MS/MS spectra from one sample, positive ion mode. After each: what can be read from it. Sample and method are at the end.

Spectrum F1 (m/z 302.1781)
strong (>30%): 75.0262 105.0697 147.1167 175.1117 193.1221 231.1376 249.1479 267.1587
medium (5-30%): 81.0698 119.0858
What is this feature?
By mass alone: 81.0698 C6H9+. Observed at 340 s.

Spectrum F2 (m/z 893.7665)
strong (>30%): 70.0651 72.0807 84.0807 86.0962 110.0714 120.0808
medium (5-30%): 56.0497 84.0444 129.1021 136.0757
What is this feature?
By mass alone: 136.0757 C8H10NO+, 129.1021 C6H13N2O+, 120.0808 C8H10N+, 110.0714 C5H8N3+, 86.0962 C5H12N+, 84.0807 C5H10N+, 84.0444 C4H6NO+, 72.0807 C4H10N+, 70.0651 C4H8N+, 56.0497 C3H6N+. Commonly read as 136.0757 (tyrosine immonium), 120.0808 (phenylalanine immonium), 110.0714 (histidine immonium), though other structures fit. Observed at 334 s.

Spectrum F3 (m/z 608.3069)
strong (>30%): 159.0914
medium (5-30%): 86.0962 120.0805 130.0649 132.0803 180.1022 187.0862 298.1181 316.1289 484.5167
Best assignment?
Best ion formula, uncertain: C32H42N5O7+. Estimated probability 0.75. Observed at 353 s.
Peak formulas, by exact mass: 86.0962 C5H12N+; 120.0805 C8H10N+; 130.0649 C9H8N+; 132.0803 C9H10N+; 159.0914 C10H11N2+; 180.1022 C10H14NO2+; 187.0862 C11H11N2O+; 298.1181 C16H16N3O3+; 316.1289 C16H18N3O4+

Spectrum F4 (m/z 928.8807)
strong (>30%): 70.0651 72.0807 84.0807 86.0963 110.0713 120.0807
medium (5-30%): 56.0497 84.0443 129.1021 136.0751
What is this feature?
By mass alone: 129.1021 C6H13N2O+, 120.0807 C8H10N+, 110.0713 C5H8N3+, 86.0963 C5H12N+, 84.0807 C5H10N+, 84.0443 C4H6NO+, 72.0807 C4H10N+, 70.0651 C4H8N+, 56.0497 C3H6N+. Commonly read as 120.0807 (phenylalanine immonium), 110.0713 (histidine immonium), 86.0963 (leucine or isoleucine immonium), though other structures fit. Observed at 334 s.

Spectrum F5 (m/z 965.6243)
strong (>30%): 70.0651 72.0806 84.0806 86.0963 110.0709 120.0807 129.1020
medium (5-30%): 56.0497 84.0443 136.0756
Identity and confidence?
A weak lead: CAR 18:2;O3, C25H45NO7, [2M+Na]+. Another ion of the same compound would help confirm this. Estimated probability 0.59. Observed at 335 s.
Peak formulas, by exact mass: 56.0497 C3H6N+; 70.0651 C4H8N+; 72.0806 C4H10N+; 84.0443 C4H6NO+; 84.0806 C5H10N+; 86.0963 C5H12N+; 120.0807 C8H10N+; 129.1020 C6H13N2O+; 136.0756 C8H10NO+

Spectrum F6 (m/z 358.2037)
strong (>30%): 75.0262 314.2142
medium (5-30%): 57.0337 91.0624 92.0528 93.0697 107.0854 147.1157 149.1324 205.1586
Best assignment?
Losses from the precursor: CO2 to 314.2142. Formula candidates: C18H32NO4S+, score 0.64. Top candidate: [M+H]+ of C18H31NO4S. Assuming C18H32NO4S+: main product ions: 314.2142 C17H32NO2S+, 205.1586 C14H21O+, 149.1324 C11H17+, 107.0854 C8H11+, 93.0697 C7H9+, 92.0528 C3H10NS+, 75.0262 C3H7S+, 57.0337 C3H5O+. Observed at 352 s.

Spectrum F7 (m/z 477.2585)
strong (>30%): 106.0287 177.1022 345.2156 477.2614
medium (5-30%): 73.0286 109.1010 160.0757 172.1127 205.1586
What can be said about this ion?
Best ion formula, uncertain: C25H37N2O7+. Estimated probability 0.50. Observed at 340 s.
Peak formulas, by exact mass: 73.0286 C3H5O2+; 106.0287 C6H4NO+; 109.1010 C8H13+; 160.0757 C10H10NO+; 172.1127 C12H14N+; 177.1022 C10H13N2O+; 205.1586 C14H21O+; 477.2614 C25H37N2O7+ precursor

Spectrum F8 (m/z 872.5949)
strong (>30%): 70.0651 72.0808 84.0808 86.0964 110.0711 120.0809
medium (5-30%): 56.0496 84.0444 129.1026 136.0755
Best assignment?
By mass alone: 136.0755 C8H10NO+, 129.1026 C6H13N2O+, 120.0809 C8H10N+, 110.0711 C5H8N3+, 86.0964 C5H12N+, 84.0808 C5H10N+, 84.0444 C4H6NO+, 72.0808 C4H10N+, 70.0651 C4H8N+, 56.0496 C3H6N+. Commonly read as 120.0809 (phenylalanine immonium), 110.0711 (histidine immonium), 86.0964 (leucine or isoleucine immonium), though other structures fit. Observed at 343 s.

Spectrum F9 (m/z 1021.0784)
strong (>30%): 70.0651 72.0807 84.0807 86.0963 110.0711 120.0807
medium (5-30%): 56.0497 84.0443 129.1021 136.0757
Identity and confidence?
By mass alone: 136.0757 C8H10NO+, 129.1021 C6H13N2O+, 120.0807 C8H10N+, 110.0711 C5H8N3+, 86.0963 C5H12N+, 84.0807 C5H10N+, 84.0443 C4H6NO+, 72.0807 C4H10N+, 70.0651 C4H8N+, 56.0497 C3H6N+. Commonly read as 136.0757 (tyrosine immonium), 120.0807 (phenylalanine immonium), 110.0711 (histidine immonium), though other structures fit. Observed at 333 s.

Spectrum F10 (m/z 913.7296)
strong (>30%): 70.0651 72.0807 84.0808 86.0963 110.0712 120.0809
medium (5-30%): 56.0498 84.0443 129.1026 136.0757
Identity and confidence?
By mass alone: 136.0757 C8H10NO+, 129.1026 C6H13N2O+, 120.0809 C8H10N+, 110.0712 C5H8N3+, 86.0963 C5H12N+, 84.0808 C5H10N+, 84.0443 C4H6NO+, 72.0807 C4H10N+, 70.0651 C4H8N+, 56.0498 C3H6N+. Commonly read as 136.0757 (tyrosine immonium), 120.0809 (phenylalanine immonium), 110.0712 (histidine immonium), though other structures fit. Observed at 335 s.

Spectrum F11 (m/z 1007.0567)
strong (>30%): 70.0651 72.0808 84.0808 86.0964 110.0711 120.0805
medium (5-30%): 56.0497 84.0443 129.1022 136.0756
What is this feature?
By mass alone: 136.0756 C8H10NO+, 129.1022 C6H13N2O+, 120.0805 C8H10N+, 110.0711 C5H8N3+, 86.0964 C5H12N+, 84.0808 C5H10N+, 84.0443 C4H6NO+, 72.0808 C4H10N+, 70.0651 C4H8N+, 56.0497 C3H6N+. Commonly read as 136.0756 (tyrosine immonium), 120.0805 (phenylalanine immonium), 110.0711 (histidine immonium), though other structures fit. Observed at 339 s.

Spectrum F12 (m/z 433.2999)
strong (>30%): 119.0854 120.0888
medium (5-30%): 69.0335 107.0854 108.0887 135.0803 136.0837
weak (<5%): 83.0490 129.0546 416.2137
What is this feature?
By mass alone: 135.0803 C9H11O+, 119.0854 C9H11+, 107.0854 C8H11+, 69.0335 C4H5O+. Observed at 402 s.

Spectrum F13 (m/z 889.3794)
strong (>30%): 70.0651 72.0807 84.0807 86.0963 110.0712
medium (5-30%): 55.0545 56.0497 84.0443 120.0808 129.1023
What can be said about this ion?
By mass alone: 129.1023 C6H13N2O+, 120.0808 C8H10N+, 110.0712 C5H8N3+, 86.0963 C5H12N+, 84.0807 C5H10N+, 84.0443 C4H6NO+, 72.0807 C4H10N+, 70.0651 C4H8N+, 56.0497 C3H6N+, 55.0545 C4H7+. Commonly read as 120.0808 (phenylalanine immonium), 110.0712 (histidine immonium), 86.0963 (leucine or isoleucine immonium), though other structures fit. Observed at 343 s.

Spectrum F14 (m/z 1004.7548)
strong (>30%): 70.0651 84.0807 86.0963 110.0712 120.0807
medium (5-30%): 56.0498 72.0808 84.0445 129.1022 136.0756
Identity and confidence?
By mass alone: 136.0756 C8H10NO+, 129.1022 C6H13N2O+, 120.0807 C8H10N+, 110.0712 C5H8N3+, 86.0963 C5H12N+, 84.0807 C5H10N+, 84.0445 C4H6NO+, 72.0808 C4H10N+, 70.0651 C4H8N+, 56.0498 C3H6N+. Commonly read as 120.0807 (phenylalanine immonium), 110.0712 (histidine immonium), 86.0963 (leucine or isoleucine immonium), though other structures fit. Observed at 334 s.

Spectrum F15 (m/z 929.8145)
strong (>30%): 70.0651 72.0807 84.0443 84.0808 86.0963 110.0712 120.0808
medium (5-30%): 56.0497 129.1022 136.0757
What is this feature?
By mass alone: 136.0757 C8H10NO+, 129.1022 C6H13N2O+, 120.0808 C8H10N+, 110.0712 C5H8N3+, 86.0963 C5H12N+, 84.0808 C5H10N+, 84.0443 C4H6NO+, 72.0807 C4H10N+, 70.0651 C4H8N+, 56.0497 C3H6N+. Commonly read as 120.0808 (phenylalanine immonium), 110.0712 (histidine immonium), 86.0963 (leucine or isoleucine immonium), though other structures fit. Observed at 338 s.

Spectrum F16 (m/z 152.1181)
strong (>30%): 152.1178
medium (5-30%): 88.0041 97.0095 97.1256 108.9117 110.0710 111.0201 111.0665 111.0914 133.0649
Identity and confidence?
Ion formula C8H14N3+; adduct and structure open. This scan alone may not settle the call. Observed at 589 s.

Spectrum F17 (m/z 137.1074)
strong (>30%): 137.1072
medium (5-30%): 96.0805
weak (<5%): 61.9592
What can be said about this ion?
Ion formula C8H13N2+; adduct and structure open. This scan alone may not settle the call. Estimated probability 0.97. Observed at 586 s.
Peak formulas, by exact mass: 96.0805 C6H10N+ (loss of C2H3N); 137.1072 C8H13N2+ precursor

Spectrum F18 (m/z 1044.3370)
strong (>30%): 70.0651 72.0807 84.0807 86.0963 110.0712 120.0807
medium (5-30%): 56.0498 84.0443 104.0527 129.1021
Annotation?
By mass alone: 129.1021 C6H13N2O+, 120.0807 C8H10N+, 110.0712 C5H8N3+, 86.0963 C5H12N+, 84.0807 C5H10N+, 84.0443 C4H6NO+, 72.0807 C4H10N+, 70.0651 C4H8N+, 56.0498 C3H6N+. Commonly read as 120.0807 (phenylalanine immonium), 110.0712 (histidine immonium), 86.0963 (leucine or isoleucine immonium), though other structures fit. Observed at 333 s.

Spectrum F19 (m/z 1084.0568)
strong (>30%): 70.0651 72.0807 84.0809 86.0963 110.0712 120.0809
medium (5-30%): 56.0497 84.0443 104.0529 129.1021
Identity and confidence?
By mass alone: 129.1021 C6H13N2O+, 120.0809 C8H10N+, 110.0712 C5H8N3+, 86.0963 C5H12N+, 84.0809 C5H10N+, 84.0443 C4H6NO+, 72.0807 C4H10N+, 70.0651 C4H8N+, 56.0497 C3H6N+. Commonly read as 120.0809 (phenylalanine immonium), 110.0712 (histidine immonium), 86.0963 (leucine or isoleucine immonium), though other structures fit. Observed at 333 s.

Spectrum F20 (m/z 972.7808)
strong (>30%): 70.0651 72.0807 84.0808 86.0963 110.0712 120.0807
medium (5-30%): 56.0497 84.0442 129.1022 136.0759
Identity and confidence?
By mass alone: 136.0759 C8H10NO+, 129.1022 C6H13N2O+, 120.0807 C8H10N+, 110.0712 C5H8N3+, 86.0963 C5H12N+, 84.0808 C5H10N+, 84.0442 C4H6NO+, 72.0807 C4H10N+, 70.0651 C4H8N+, 56.0497 C3H6N+. Commonly read as 136.0759 (tyrosine immonium), 120.0807 (phenylalanine immonium), 110.0712 (histidine immonium), though other structures fit. Observed at 336 s.

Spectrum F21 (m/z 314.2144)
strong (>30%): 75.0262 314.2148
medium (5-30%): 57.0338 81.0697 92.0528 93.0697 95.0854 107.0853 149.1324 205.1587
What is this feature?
C17H32NO2S+; most likely C17H31NO2S as [M+H]+. No structure assigned. Estimated probability 0.77. Observed at 387 s.
Peak formulas, by exact mass: 57.0338 C3H5O+; 75.0262 C3H7S+; 81.0697 C6H9+; 92.0528 C3H10NS+; 93.0697 C7H9+; 95.0854 C7H11+; 107.0853 C8H11+; 149.1324 C11H17+; 205.1587 C14H21O+; 314.2148 C17H32NO2S+ precursor

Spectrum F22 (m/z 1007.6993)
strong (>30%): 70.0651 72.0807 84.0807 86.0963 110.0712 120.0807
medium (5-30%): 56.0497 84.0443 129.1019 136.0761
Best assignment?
By mass alone: 136.0761 C8H10NO+, 129.1019 C6H13N2O+, 120.0807 C8H10N+, 110.0712 C5H8N3+, 86.0963 C5H12N+, 84.0807 C5H10N+, 84.0443 C4H6NO+, 72.0807 C4H10N+, 70.0651 C4H8N+, 56.0497 C3H6N+. Commonly read as 120.0807 (phenylalanine immonium), 110.0712 (histidine immonium), 86.0963 (leucine or isoleucine immonium), though other structures fit. Observed at 334 s.

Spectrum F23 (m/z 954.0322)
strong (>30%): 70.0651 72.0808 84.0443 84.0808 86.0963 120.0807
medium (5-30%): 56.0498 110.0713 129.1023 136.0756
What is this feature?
By mass alone: 136.0756 C8H10NO+, 129.1023 C6H13N2O+, 120.0807 C8H10N+, 110.0713 C5H8N3+, 86.0963 C5H12N+, 84.0808 C5H10N+, 84.0443 C4H6NO+, 72.0808 C4H10N+, 70.0651 C4H8N+, 56.0498 C3H6N+. Commonly read as 136.0756 (tyrosine immonium), 120.0807 (phenylalanine immonium), 110.0713 (histidine immonium), though other structures fit. Observed at 338 s.

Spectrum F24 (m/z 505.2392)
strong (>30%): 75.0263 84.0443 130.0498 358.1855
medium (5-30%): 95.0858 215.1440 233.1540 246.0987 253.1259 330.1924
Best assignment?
By mass alone: 130.0498 C5H8NO3+, 95.0858 C7H11+, 84.0443 C4H6NO+. Commonly read as 84.0443 (glutamate or glutamine fragment), though other structures fit. Formula candidates: C23H41N2O6S2+, score 0.14. Observed at 335 s.

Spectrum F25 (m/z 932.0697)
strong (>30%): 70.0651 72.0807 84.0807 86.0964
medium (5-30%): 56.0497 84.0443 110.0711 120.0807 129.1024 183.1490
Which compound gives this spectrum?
By mass alone: 129.1024 C6H13N2O+, 120.0807 C8H10N+, 110.0711 C5H8N3+, 86.0964 C5H12N+, 84.0807 C5H10N+, 84.0443 C4H6NO+, 72.0807 C4H10N+, 70.0651 C4H8N+, 56.0497 C3H6N+. Commonly read as 120.0807 (phenylalanine immonium), 110.0711 (histidine immonium), 86.0964 (leucine or isoleucine immonium), though other structures fit. Observed at 342 s.

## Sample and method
Source: Mus musculus
Mass spectrometer: Q Exactive
Preparation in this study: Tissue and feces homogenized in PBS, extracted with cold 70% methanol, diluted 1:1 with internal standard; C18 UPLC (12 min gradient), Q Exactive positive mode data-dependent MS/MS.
Extract: 70% methanol
Material: kidney
Genotype: Baat knockout
Project: BAAT knockout mouse metabolome
Repository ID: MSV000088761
